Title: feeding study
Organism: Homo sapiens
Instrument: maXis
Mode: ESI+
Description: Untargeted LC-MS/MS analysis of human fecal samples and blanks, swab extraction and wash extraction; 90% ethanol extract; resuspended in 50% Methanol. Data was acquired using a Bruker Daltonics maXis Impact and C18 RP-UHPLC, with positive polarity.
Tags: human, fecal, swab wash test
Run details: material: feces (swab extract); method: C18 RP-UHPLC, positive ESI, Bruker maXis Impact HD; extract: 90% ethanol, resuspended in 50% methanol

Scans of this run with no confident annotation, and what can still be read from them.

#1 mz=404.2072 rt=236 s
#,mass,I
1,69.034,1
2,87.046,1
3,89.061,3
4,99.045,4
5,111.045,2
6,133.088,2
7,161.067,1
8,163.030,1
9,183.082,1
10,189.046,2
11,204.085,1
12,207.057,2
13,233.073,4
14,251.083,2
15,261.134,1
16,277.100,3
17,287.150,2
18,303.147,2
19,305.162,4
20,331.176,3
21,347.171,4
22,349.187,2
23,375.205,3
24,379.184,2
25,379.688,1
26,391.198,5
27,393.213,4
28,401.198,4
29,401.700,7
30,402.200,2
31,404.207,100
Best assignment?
By mass alone: 99.045 C5H7O2+, 89.061 C4H9O2+. Often a marker: 89.061 (polyethylene glycol unit); isomers are possible. No confident formula. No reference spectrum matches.

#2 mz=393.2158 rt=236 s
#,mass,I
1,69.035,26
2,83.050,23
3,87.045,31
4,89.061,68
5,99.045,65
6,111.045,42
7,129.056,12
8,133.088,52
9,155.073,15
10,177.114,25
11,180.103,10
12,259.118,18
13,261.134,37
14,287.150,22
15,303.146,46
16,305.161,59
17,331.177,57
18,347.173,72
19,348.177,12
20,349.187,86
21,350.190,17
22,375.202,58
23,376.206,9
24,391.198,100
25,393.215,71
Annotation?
Precursor loses C2H6O to 347.173. By mass alone: 99.045 C5H7O2+, 87.045 C4H7O2+, 83.050 C5H7O+, 69.035 C4H5O+. No confident formula. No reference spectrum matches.

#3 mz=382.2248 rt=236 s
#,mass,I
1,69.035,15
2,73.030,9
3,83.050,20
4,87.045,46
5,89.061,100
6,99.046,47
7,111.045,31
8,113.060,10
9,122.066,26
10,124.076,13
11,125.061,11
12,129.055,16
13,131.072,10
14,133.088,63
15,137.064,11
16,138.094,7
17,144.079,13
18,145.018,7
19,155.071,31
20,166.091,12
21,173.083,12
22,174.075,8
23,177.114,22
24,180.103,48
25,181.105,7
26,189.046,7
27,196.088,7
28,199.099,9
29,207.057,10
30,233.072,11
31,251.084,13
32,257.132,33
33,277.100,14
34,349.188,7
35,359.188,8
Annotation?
By mass alone: 111.045 C6H7O2+, 99.046 C5H7O2+, 89.061 C4H9O2+, 87.045 C4H7O2+, 83.050 C5H7O+, 69.035 C4H5O+. Often a marker: 89.061 (polyethylene glycol unit); isomers are possible. No confident formula. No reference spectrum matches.

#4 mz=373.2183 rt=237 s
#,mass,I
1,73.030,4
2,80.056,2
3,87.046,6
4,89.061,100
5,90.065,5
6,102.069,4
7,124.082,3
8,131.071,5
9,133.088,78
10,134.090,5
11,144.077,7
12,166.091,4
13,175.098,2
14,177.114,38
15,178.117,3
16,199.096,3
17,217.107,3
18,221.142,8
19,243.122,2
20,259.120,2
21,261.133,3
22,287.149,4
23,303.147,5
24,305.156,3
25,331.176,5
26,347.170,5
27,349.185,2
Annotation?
By mass alone: 89.061 C4H9O2+, 87.046 C4H7O2+. Often a marker: 89.061 (polyethylene glycol unit); isomers are possible. No confident formula. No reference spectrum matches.

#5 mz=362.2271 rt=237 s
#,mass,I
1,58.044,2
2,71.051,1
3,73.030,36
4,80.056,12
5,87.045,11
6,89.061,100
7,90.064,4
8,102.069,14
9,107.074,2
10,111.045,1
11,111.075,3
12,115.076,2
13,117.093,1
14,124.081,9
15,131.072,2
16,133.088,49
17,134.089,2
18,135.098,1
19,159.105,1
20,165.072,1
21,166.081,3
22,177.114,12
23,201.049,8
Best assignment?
By mass alone: 89.061 C4H9O2+, 87.045 C4H7O2+, 73.030 C3H5O2+. Often a marker: 89.061 (polyethylene glycol unit); isomers are possible. No confident formula. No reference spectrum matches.

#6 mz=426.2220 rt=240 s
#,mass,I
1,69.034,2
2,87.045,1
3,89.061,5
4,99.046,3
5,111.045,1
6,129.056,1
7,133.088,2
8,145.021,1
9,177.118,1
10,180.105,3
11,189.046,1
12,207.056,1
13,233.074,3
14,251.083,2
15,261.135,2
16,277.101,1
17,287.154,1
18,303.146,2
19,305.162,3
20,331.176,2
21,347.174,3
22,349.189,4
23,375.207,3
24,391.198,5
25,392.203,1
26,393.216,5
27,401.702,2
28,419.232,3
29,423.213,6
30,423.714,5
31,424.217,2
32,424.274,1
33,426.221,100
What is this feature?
By mass alone: 111.045 C6H7O2+, 89.061 C4H9O2+, 87.045 C4H7O2+. Often a marker: 89.061 (polyethylene glycol unit); isomers are possible. No confident formula. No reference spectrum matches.

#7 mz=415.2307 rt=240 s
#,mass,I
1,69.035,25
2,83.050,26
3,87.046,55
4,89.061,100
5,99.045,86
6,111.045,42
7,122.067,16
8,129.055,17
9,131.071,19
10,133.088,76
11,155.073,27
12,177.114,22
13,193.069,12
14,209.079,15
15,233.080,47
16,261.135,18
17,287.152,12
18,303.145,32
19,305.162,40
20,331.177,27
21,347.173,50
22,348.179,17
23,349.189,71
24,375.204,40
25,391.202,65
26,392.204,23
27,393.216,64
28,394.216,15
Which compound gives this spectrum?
By mass alone: 99.045 C5H7O2+, 89.061 C4H9O2+, 83.050 C5H7O+, 69.035 C4H5O+. Often a marker: 89.061 (polyethylene glycol unit); isomers are possible. No confident formula. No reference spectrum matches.

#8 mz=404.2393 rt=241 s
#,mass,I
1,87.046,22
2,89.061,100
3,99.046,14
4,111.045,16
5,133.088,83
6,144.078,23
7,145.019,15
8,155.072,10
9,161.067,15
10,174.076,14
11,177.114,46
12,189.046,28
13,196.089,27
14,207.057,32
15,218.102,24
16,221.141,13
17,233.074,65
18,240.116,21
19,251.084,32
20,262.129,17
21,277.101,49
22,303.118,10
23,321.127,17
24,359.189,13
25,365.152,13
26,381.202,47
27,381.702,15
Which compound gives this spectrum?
By mass alone: 111.045 C6H7O2+, 89.061 C4H9O2+. Often a marker: 89.061 (polyethylene glycol unit); isomers are possible. No confident formula. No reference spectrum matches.

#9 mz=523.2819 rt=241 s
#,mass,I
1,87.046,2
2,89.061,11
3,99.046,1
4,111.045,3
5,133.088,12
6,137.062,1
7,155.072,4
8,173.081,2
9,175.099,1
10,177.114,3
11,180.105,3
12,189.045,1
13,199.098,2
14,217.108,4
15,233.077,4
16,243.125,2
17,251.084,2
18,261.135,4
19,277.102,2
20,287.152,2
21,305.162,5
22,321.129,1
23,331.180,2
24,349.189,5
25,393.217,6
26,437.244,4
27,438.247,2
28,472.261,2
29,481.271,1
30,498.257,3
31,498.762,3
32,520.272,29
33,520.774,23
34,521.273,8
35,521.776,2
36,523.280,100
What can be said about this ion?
By mass alone: 111.045 C6H7O2+, 89.061 C4H9O2+. Often a marker: 89.061 (polyethylene glycol unit); isomers are possible. No confident formula. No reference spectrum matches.

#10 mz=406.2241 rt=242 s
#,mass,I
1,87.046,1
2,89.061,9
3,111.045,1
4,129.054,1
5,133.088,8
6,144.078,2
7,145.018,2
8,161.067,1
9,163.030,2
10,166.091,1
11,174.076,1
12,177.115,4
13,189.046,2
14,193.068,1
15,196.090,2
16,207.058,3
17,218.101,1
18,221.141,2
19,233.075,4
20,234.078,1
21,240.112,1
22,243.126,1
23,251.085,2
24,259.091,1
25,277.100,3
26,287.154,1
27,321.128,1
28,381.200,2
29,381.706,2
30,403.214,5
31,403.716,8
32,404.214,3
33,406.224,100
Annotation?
Ion formula probably C22H32NO6+. Another ion of the same compound would help confirm this.

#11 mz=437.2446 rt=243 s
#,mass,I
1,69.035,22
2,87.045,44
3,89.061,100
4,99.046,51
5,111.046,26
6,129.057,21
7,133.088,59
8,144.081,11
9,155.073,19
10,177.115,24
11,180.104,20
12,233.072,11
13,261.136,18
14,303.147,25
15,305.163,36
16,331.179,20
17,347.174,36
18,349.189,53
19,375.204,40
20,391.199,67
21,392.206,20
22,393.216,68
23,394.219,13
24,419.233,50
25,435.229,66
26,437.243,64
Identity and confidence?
Precursor loses H2O to 419.233. By mass alone: 144.081 C10H10N+, 87.045 C4H7O2+, 69.035 C4H5O+. No confident formula. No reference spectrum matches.

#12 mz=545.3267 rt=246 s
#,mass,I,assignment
1,73.030,3,
2,87.046,20,
3,89.061,82,
4,90.064,5,
5,91.049,4,
6,95.051,7,C6H7O+
7,99.046,6,C5H7O2+
8,109.067,4,
9,111.046,22,
10,113.060,7,C6H9O2+
11,131.072,11,
12,133.088,100,
13,134.091,7,
14,137.063,10,C5H13O2S+
15,151.101,7,
16,155.073,21,
17,157.089,4,
18,175.100,10,
19,177.116,27,
20,195.126,11,
21,199.101,11,
22,239.153,5,C16H19N2+
23,243.125,10,
24,283.180,6,C18H23N2O+
25,287.153,7,C20H19N2+
26,305.162,4,C14H25O7+
27,331.181,8,
28,349.191,5,
29,375.208,5,
30,393.218,5,
31,419.236,4,
32,437.241,5,
33,481.273,4,
34,542.287,16,
35,542.789,9,
36,543.291,5,
Annotation?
Ion formula probably C27H49N2O7S+. Another ion of the same compound would help confirm this. (p = 0.81)

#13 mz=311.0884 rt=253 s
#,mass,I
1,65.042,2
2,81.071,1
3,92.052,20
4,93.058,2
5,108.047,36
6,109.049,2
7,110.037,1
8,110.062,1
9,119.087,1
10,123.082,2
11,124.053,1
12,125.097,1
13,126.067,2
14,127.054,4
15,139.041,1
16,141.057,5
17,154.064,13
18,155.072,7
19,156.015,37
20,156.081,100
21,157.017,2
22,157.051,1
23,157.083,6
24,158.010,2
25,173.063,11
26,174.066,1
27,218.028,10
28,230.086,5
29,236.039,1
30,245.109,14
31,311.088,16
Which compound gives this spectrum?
By mass alone: 156.081 C11H10N+. Formula candidates: C14H19N2O2S2+ 0.34. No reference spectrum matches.

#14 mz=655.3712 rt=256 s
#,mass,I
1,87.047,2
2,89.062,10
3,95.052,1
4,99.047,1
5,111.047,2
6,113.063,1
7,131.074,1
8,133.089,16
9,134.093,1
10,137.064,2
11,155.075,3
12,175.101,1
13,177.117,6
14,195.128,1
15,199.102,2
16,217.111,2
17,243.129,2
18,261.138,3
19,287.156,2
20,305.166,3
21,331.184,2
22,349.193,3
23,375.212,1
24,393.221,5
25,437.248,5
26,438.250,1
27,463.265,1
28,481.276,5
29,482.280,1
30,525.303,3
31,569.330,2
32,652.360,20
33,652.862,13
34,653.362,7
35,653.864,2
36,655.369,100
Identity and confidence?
Ion formula probably C35H51N4O8+. The call may need more than this one scan.

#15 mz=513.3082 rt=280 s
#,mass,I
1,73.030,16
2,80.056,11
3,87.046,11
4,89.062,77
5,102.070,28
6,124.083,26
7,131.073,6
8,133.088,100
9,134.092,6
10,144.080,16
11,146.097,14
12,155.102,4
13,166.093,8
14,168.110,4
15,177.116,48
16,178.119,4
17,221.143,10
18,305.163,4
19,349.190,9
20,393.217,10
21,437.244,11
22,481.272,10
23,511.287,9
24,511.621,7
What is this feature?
By mass alone: 146.097 C10H12N+, 73.030 C3H5O2+. No confident formula. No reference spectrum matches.

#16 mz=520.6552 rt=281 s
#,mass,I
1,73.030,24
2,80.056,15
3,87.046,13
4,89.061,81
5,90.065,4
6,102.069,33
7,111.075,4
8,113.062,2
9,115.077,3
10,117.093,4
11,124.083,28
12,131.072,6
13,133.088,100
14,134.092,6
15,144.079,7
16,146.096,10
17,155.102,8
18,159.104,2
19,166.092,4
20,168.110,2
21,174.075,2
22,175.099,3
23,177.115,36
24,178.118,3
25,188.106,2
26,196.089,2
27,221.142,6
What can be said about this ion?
By mass alone: 89.061 C4H9O2+, 87.046 C4H7O2+, 73.030 C3H5O2+. Often a marker: 89.061 (polyethylene glycol unit); isomers are possible. No confident formula. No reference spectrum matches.
